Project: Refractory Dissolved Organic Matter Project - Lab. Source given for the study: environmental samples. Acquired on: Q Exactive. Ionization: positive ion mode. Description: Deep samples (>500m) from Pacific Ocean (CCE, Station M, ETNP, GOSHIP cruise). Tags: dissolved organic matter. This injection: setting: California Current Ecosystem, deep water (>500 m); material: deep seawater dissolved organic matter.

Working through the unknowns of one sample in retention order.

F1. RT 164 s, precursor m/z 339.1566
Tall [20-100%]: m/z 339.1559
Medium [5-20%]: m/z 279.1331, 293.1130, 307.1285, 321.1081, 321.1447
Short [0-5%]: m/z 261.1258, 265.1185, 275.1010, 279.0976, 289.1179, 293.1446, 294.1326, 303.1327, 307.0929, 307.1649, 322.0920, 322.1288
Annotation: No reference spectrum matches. Formula: undetermined. Losses from the precursor: NH3 to 322.1288, H2O to 321.1447, CH4O to 307.1285, C2H6O to 293.1130.

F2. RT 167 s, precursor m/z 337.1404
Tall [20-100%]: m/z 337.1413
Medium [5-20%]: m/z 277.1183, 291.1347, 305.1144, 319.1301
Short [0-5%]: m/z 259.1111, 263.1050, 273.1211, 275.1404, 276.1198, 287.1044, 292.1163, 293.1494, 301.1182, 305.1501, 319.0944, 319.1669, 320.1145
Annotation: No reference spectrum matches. Tentative formulas, best first: C14H26O7P+ 0.75; C19H22NaO4+ 0.22. Top candidate: [M+H]+ of C14H25O7P. If C14H26O7P+: fragment formulas: 319.1301 C14H24O6P+, 305.1144 C13H22O6P+, 301.1182 C14H22O5P+, 293.1494 C13H26O5P+, 291.1347 C13H24O5P+, 277.1183 C12H22O5P+, 275.1404 C13H24O4P+. Losses from the precursor: H2O to 319.1301, CH4O to 305.1144, CH2O2 to 291.1347, C2H4O2 to 277.1183.

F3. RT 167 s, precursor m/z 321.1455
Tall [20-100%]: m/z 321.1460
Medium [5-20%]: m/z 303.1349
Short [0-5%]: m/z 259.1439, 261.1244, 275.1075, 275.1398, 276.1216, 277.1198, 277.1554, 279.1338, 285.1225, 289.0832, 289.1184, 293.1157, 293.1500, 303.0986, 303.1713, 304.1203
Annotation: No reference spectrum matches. Formula: undetermined. Losses from the precursor: H2O to 303.1349, CH4O to 289.1184, CH2O2 to 275.1398, C2H4O2 to 261.1244.

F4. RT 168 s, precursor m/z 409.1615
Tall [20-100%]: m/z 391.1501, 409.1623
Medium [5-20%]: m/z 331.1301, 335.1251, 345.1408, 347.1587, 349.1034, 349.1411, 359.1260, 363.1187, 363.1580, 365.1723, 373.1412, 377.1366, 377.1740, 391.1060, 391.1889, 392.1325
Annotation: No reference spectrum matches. Formula: undetermined. Losses from the precursor: H2O to 391.1501, C2H6O to 363.1187.

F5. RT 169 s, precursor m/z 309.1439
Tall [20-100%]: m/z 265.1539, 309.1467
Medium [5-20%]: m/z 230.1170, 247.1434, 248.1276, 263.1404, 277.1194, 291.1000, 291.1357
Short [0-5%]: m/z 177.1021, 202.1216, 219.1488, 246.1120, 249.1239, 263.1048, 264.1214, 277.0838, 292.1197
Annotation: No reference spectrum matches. Formula: undetermined. Losses from the precursor: CO2 to 265.1539, CH3NO to 264.1214.

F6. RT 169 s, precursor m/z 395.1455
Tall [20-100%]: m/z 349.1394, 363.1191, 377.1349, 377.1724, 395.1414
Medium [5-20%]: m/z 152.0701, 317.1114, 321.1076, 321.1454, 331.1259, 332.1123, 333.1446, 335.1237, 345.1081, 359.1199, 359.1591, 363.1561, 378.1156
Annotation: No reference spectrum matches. Formula: undetermined. Losses from the precursor: H2O to 377.1349, CH4O to 363.1191, CH2O2 to 349.1394, C2H4O2 to 335.1237. Fragments with one fitting formula: 152.0701 C8H10NO2+.

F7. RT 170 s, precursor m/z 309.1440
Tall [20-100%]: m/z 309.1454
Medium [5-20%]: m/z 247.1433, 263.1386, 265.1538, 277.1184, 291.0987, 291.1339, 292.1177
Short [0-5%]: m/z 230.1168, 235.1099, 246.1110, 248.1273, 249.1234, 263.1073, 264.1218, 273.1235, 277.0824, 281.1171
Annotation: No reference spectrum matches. Formula: undetermined. Losses from the precursor: H2O to 291.1339, CH4O to 277.1184, CO2 to 265.1538, CH2O2 to 263.1386.

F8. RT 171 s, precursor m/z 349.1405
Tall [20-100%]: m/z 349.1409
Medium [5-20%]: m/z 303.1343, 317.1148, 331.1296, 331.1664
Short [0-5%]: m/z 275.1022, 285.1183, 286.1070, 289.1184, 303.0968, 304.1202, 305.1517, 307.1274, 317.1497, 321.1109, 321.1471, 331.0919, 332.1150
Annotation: Tentative composition C20H22NaO4+. This ion alone may not settle the call.

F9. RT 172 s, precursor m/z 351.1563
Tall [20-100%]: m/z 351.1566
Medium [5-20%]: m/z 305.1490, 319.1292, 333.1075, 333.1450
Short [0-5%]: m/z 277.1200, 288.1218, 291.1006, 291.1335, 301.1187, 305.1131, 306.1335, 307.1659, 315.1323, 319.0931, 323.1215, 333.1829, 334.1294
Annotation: Ion formula C20H24NaO4+; adduct and structure open. A better scan would help confirm this. (p = 0.91).
Fragment ions: 351.1566: C20H24NaO4+ precursor; 333.1450: C20H22NaO3+ (loss of H2O); 319.1292: C19H20NaO3+ (loss of CH4O); 307.1659: C19H24NaO2+ (loss of CO2); 305.1490: C19H22NaO2+ (loss of CH2O2); 305.1131: C18H18NaO3+ (loss of C2H6O); 291.1335: C18H20NaO2+ (loss of C2H4O2)

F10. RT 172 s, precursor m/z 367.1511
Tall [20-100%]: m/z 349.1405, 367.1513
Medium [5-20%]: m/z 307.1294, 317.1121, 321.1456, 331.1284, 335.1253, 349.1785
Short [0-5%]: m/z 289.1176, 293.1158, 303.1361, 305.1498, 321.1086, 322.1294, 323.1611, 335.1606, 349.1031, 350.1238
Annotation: Tentative composition C20H24NaO5+. A better scan would help confirm this. (p = 0.84).
Fragment ions: 367.1513: C20H24NaO5+ precursor; 349.1405: C20H22NaO4+ (loss of H2O); 323.1611: C19H24NaO3+ (loss of CO2); 321.1456: C19H22NaO3+ (loss of CH2O2); 321.1086: C18H18NaO4+ (loss of C2H6O); 307.1294: C18H20NaO3+ (loss of C2H4O2); 305.1498: C19H22NaO2+ (loss of CH2O3); 293.1158: C19H17O3+ (loss of CH7NaO2)

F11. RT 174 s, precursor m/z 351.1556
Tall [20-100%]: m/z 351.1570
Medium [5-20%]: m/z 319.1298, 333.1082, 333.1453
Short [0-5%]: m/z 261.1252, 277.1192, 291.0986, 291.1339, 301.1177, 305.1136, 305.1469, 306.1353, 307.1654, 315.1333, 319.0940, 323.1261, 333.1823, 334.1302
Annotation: Tentative composition C20H24NaO4+. A better scan would help confirm this. (p = 0.89).
Fragment ions: 351.1570: C20H24NaO4+ precursor; 333.1453: C20H22NaO3+ (loss of H2O); 319.1298: C19H20NaO3+ (loss of CH4O); 307.1654: C19H24NaO2+ (loss of CO2); 305.1136: C18H18NaO3+ (loss of C2H6O); 291.1339: C18H20NaO2+ (loss of C2H4O2); 291.0986: C17H16NaO3+ (loss of C3H8O); 277.1192: C17H18NaO2+ (loss of C3H6O2)

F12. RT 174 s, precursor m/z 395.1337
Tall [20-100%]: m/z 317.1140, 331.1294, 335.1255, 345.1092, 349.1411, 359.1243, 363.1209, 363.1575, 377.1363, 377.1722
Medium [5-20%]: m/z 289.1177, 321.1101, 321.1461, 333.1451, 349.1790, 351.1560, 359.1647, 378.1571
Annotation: Tentative composition C19H23O9+. This spectrum alone may not be enough to confirm it.

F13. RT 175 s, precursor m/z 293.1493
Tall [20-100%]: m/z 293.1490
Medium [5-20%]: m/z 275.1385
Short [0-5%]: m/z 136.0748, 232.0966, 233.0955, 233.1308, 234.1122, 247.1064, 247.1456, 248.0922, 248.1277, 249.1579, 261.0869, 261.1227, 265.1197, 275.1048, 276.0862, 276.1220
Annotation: C15H21N2O4+; most likely C15H20N2O4 as [M+H]+. No structure assigned. (p = 0.72).
Fragment ions: 293.1490: C15H21N2O4+ precursor; 276.1220: C15H18NO4+ (loss of NH3); 275.1385: C15H19N2O3+ (loss of H2O); 261.1227: C14H17N2O3+ (loss of CH4O); 249.1579: C14H21N2O2+ (loss of CO2); 248.1277: C14H18NO3+ (loss of CH3NO); 247.1064: C13H15N2O3+ (loss of C2H6O); 234.1122: C13H16NO3+ (loss of C2H5NO); 232.0966: C13H14NO3+ (loss of C2H7NO); 136.0748: C8H10NO+ (loss of C7H11NO3)
Possible structures for C15H20N2O4 [M+H]+ (probability): Bripiodionen, CC(C)C1OC(=C2C(=O)C(CC(N)=O)N=C2O)C=CC1C (11%); Epiderstatin, CC1CC(C)C(O)=NC1=CC(=O)CC1CC(=O)N=C(O)C1 (9%); none of these (80%)

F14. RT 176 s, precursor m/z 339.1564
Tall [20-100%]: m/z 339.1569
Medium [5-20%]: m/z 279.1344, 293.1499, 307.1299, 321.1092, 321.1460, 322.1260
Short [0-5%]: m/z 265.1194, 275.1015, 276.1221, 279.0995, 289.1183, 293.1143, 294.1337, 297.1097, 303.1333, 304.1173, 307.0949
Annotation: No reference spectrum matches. Formula: undetermined. Losses from the precursor: H2O to 321.1460, CH4O to 307.1299, CH2O2 to 293.1499, C2H4O2 to 279.1344.

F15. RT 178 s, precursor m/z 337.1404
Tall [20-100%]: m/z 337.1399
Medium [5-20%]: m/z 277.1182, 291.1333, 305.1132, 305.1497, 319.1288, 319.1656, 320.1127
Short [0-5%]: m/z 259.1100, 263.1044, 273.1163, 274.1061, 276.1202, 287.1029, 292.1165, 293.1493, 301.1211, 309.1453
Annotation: Tentative composition C16H21N2O6+.

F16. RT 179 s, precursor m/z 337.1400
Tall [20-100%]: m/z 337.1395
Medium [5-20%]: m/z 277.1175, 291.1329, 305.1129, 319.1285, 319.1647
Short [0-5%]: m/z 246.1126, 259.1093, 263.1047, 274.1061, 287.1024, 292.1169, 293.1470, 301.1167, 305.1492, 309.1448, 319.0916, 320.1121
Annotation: Tentative composition C16H21N2O6+. (p = 0.81).
Fragment ions: 337.1395: C16H21N2O6+ precursor; 320.1121: C16H18NO6+ (loss of NH3); 319.1285: C16H19N2O5+ (loss of H2O); 305.1129: C15H17N2O5+ (loss of CH4O); 301.1167: C16H17N2O4+ (loss of 2 H2O); 292.1169: C15H18NO5+ (loss of CH3NO); 291.1329: C15H19N2O4+ (loss of CH2O2); 287.1024: C15H15N2O4+ (loss of CH6O2); 277.1175: C14H17N2O4+ (loss of C2H4O2); 274.1061: C15H16NO4+ (loss of CH5NO2)

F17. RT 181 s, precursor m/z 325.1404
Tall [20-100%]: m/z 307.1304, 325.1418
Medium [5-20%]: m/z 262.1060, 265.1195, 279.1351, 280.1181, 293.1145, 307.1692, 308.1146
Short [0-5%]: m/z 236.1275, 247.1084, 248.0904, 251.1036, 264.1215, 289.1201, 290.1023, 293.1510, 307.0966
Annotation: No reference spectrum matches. Formula: undetermined. Losses from the precursor: CH4O to 293.1145, CH3NO to 280.1181, CH2O2 to 279.1351, C2H4O2 to 265.1195.

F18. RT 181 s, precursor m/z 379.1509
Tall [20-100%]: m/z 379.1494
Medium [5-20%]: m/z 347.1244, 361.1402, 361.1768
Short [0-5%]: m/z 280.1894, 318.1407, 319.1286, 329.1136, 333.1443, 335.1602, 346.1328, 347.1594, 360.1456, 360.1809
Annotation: C21H24NaO5+; most likely C21H24O5 as [M+Na]+. No structure assigned. (p = 0.77).
Fragment ions: 379.1494: C21H24NaO5+ precursor; 361.1402: C21H22NaO4+ (loss of H2O); 347.1244: C20H20NaO4+ (loss of CH4O); 335.1602: C20H24NaO3+ (loss of CO2); 333.1443: C20H22NaO3+ (loss of CH2O2); 319.1286: C19H20NaO3+ (loss of C2H4O2)

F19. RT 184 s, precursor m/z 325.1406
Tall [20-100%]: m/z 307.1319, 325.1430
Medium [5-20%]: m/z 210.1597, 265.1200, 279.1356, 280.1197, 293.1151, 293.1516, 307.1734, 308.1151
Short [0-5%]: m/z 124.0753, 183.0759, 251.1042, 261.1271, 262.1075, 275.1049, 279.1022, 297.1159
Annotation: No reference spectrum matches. Formula: undetermined. Losses from the precursor: CH3NO to 280.1197, CH2O2 to 279.1356, C2H4O2 to 265.1200. Fragments with one fitting formula: 124.0753 C7H10NO+.

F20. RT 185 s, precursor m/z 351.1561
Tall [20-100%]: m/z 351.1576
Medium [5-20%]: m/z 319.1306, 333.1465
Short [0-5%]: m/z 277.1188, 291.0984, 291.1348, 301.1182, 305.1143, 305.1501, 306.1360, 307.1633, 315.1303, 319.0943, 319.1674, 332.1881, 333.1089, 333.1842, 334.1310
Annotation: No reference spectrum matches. Formula: undetermined. Losses from the precursor: CH2O2 to 305.1501, C2H6O to 305.1143, C2H4O2 to 291.1348.

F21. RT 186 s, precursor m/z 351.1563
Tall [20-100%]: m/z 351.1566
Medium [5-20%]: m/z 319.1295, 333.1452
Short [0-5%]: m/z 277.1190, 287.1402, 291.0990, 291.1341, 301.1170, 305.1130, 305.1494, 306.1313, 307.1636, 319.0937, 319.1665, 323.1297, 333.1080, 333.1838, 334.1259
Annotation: Likely metal adduct ion. (p = 0.54)

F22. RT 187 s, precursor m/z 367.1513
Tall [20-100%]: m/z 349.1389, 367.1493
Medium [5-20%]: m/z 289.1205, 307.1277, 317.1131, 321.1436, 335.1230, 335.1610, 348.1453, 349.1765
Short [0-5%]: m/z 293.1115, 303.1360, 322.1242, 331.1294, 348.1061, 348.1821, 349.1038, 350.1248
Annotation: Tentative composition C20H24NaO5+. A better scan would help confirm this.

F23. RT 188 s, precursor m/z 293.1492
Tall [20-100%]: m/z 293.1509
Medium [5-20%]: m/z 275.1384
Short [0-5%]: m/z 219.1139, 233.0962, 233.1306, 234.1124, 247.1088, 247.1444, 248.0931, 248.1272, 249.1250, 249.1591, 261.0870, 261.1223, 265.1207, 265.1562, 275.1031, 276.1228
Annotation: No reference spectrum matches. Formula: undetermined. Losses from the precursor: NH3 to 276.1228, H2O to 275.1384, CH4O to 261.1223, CH3NO to 248.1272.

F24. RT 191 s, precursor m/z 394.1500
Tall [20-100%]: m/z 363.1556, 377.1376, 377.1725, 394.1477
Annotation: Tentative composition C19H24NO8+. A better scan would help confirm this.

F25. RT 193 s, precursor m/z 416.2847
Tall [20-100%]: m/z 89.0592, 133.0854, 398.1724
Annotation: Tentative composition C18H42NO9+. (p = 0.58).
Fragment ions: 133.0854: C6H13O3+; 89.0592: C4H9O2+
Possible structures for C18H38O9 [M+NH4]+ (probability): OCCOCCOCCOCCCCOCCOCCOCCOCCO (10%); none of these (90%)
